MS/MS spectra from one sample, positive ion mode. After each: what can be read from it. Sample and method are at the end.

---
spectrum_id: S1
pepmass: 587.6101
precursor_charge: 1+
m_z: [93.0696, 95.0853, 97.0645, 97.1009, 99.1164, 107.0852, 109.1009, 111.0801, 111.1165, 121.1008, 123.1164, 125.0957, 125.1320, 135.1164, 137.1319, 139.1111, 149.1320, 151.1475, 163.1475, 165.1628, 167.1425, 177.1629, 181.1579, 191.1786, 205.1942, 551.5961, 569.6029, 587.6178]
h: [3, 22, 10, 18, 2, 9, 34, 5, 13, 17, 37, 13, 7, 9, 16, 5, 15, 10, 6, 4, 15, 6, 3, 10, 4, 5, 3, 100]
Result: Ranked ion formulas (unconfirmed): C41H79O+, score 0.78. If C41H79O+: fragment formulas: 569.6029 C41H77+, 205.1942 C15H25+, 191.1786 C14H23+, 181.1579 C12H21O+, 177.1629 C13H21+, 167.1425 C11H19O+, 165.1628 C12H21+, 163.1475 C12H19+, 151.1475 C11H19+, 149.1320 C11H17+, 139.1111 C9H15O+, 137.1319 C10H17+, 135.1164 C10H15+, 125.1320 C9H17+, 125.0957 C8H13O+, 123.1164 C9H15+, 121.1008 C9H13+, 111.1165 C8H15+, 111.0801 C7H11O+, 109.1009 C8H13+, 107.0852 C8H11+, 99.1164 C7H15+, 97.1009 C7H13+, 97.0645 C6H9O+, 95.0853 C7H11+, 93.0696 C7H9+. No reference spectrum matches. RT = 67.1 min

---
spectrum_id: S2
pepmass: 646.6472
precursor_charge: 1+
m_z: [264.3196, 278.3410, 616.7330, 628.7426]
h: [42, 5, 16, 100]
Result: Reads as inorganic or metal-containing ion. RT = 66.9 min

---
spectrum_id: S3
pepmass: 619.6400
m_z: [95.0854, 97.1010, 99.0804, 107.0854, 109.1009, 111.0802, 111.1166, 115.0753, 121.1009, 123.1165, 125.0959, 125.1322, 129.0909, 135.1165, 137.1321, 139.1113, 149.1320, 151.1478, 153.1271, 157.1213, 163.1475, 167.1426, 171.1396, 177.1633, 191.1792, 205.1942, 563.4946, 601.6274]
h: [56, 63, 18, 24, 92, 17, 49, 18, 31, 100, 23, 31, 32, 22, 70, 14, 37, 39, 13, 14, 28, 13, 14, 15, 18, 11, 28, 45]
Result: C42H83O2+; most likely C42H82O2 as [M+H]+. No structure assigned. RT = 67.0 min.
Peak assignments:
  95.0854 = C7H11+
  97.1010 = C7H13+
  99.0804 = C6H11O+
  107.0854 = C8H11+
  109.1009 = C8H13+
  111.0802 = C7H11O+
  111.1166 = C8H15+
  115.0753 = C6H11O2+
  121.1009 = C9H13+
  123.1165 = C9H15+
  125.0959 = C8H13O+
  125.1322 = C9H17+
  129.0909 = C7H13O2+
  135.1165 = C10H15+
  137.1321 = C10H17+
  139.1113 = C9H15O+
  149.1320 = C11H17+
  151.1478 = C11H19+
  153.1271 = C10H17O+
  157.1213 = C9H17O2+
  163.1475 = C12H19+
  167.1426 = C11H19O+
  177.1633 = C13H21+
  191.1792 = C14H23+
  205.1942 = C15H25+
  601.6274 = C42H81O+ (H2O lost)

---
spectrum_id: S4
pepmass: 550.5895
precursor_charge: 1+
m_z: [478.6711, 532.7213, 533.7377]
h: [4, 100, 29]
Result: Tentative composition C37H76NO+. RT = 66.9 min

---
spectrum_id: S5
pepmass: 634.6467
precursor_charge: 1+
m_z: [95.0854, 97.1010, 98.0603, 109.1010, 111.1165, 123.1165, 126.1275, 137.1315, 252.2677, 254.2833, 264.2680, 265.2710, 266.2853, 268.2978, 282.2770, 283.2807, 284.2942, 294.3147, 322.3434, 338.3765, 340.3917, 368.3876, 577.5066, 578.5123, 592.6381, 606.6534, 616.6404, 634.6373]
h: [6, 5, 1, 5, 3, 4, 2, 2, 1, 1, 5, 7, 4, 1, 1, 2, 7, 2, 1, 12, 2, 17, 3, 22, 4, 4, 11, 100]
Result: Neutral losses: H2O to 616.6404, CO to 606.6534, C2H2O to 592.6381. Low-mass fragments fit 137.1315 C10H17+, 126.1275 C8H16N+, 123.1165 C9H15+, 111.1165 C8H15+, 109.1010 C8H13+, 98.0603 C5H8NO+, 97.1010 C7H13+, 95.0854 C7H11+. No confident formula. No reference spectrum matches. RT = 67.2 min

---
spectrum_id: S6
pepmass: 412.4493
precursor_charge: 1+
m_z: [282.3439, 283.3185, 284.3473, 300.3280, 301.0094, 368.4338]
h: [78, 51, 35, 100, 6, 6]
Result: The ion is C27H58NO+. This scan alone may not settle the call. Some main peaks are unassigned, so the spectrum may be mixed. RT = 67.2 min

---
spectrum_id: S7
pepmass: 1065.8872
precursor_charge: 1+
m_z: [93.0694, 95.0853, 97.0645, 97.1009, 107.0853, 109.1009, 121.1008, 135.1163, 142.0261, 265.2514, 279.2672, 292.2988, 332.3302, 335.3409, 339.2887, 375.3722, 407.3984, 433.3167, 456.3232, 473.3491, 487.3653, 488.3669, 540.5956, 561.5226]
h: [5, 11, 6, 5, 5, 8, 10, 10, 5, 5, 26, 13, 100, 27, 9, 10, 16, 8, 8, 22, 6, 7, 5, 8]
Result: Low-mass fragments fit 135.1163 C10H15+, 121.1008 C9H13+, 109.1009 C8H13+, 107.0853 C8H11+, 95.0853 C7H11+, 93.0694 C7H9+. No confident formula. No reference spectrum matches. RT = 67.0 min

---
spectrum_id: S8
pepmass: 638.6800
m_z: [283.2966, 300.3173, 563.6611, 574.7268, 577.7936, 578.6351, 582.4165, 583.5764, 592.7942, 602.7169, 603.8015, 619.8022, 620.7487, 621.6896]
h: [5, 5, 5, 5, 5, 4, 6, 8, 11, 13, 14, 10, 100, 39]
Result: Tentative composition C42H88NO2+. This scan alone may not settle the call. RT = 67.3 min

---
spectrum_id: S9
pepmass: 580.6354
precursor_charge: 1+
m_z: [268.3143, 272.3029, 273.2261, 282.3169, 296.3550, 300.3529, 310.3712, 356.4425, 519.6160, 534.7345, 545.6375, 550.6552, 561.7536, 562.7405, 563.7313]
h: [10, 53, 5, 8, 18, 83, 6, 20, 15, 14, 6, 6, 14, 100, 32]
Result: The ion is C39H82NO+. This scan alone may not settle the call. RT = 66.9 min

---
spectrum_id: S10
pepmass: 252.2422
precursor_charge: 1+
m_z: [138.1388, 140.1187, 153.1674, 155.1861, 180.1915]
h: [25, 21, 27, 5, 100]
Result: The ion is C15H30N3+. This scan alone may not settle the call. Some main peaks are unassigned, so the spectrum may be mixed. RT = 67.0 min

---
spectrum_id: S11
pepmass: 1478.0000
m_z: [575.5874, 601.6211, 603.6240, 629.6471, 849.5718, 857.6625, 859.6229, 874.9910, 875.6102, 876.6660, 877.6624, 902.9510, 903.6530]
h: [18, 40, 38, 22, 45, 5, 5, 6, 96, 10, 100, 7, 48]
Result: Tentative composition C81H148NaO17P2+. This scan alone may not settle the call. Some main peaks are unassigned, so the spectrum may be mixed. RT = 67.3 min

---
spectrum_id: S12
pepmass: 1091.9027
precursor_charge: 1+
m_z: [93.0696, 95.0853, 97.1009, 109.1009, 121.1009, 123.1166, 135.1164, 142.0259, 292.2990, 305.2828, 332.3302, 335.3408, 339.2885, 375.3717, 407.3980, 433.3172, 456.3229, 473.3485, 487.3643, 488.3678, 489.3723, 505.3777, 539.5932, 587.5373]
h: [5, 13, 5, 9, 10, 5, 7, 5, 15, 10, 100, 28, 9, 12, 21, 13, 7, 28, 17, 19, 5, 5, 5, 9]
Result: Low-mass fragments fit 135.1164 C10H15+, 121.1009 C9H13+, 109.1009 C8H13+, 95.0853 C7H11+. No confident formula. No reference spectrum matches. RT = 67.0 min

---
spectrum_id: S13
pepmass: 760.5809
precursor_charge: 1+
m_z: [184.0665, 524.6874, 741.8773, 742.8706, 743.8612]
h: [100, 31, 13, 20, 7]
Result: Tentative composition C42H83NO8P+. This scan alone may not settle the call. RT = 67.1 min

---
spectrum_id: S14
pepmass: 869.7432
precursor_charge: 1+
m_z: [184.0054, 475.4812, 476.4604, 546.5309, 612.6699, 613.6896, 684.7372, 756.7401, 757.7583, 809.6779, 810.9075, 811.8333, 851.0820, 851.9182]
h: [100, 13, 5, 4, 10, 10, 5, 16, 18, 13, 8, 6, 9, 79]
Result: A weak lead: SM 46:2;O2, C51H101N2O6P, [M+H]+. This scan alone may not settle the call. RT = 67.1 min.
Peak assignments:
  684.7372 = C48H94N+
  757.7583 = C48H102O3P+
  809.6779 = C49H94O6P+ (C2H8N2 lost)

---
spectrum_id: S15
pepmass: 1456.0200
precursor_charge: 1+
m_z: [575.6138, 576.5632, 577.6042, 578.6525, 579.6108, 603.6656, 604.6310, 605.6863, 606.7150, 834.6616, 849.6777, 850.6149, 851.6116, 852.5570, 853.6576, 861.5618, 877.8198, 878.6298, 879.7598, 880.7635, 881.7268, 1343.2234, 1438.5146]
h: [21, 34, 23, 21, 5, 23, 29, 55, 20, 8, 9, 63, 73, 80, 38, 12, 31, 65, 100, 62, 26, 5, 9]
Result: Tentative composition C81H149O17P2+. Another ion of the same compound would help confirm this. Some main peaks are unassigned, so the spectrum may be mixed. RT = 67.2 min

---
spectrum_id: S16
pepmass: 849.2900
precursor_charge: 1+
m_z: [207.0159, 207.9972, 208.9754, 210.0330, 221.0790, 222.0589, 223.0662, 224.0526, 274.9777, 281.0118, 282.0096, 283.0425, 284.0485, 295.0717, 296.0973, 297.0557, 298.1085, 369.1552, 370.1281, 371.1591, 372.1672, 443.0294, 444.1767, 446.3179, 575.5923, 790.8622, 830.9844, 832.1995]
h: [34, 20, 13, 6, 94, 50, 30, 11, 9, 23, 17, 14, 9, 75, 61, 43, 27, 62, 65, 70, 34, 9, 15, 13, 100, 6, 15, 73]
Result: Reads as siloxane background ion. This scan alone may not settle the call. RT = 66.8 min

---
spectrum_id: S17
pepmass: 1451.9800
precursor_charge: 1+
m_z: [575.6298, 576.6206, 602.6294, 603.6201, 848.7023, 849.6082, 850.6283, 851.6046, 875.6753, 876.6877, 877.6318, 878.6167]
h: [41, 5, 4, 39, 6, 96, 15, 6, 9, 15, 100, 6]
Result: Tentative composition C79H146NaO17P2+. This scan alone may not settle the call. Some main peaks are unassigned, so the spectrum may be mixed. RT = 66.9 min

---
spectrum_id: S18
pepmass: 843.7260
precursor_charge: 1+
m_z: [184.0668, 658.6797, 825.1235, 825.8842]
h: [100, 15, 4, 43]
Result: The ion is C49H100N2O6P+. This scan alone may not settle the call. Some main peaks are unassigned, so the spectrum may be mixed. RT = 67.2 min

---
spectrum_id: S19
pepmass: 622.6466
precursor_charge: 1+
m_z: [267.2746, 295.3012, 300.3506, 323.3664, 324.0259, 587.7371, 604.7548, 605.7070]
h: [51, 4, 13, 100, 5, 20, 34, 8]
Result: Tentative composition C41H84NO2+. This scan alone may not settle the call. RT = 67.1 min

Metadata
Sample origin: Homo sapiens
MS platform: LTQ Orbitrap Velos
Study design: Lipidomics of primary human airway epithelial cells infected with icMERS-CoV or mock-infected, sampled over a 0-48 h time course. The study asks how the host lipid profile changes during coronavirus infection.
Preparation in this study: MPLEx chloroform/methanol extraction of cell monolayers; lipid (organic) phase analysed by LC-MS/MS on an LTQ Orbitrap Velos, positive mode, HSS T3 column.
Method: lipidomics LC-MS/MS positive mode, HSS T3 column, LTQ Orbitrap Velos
Treatment: mock infection
Time: 36 h
Material: primary human airway epithelial cells
Project: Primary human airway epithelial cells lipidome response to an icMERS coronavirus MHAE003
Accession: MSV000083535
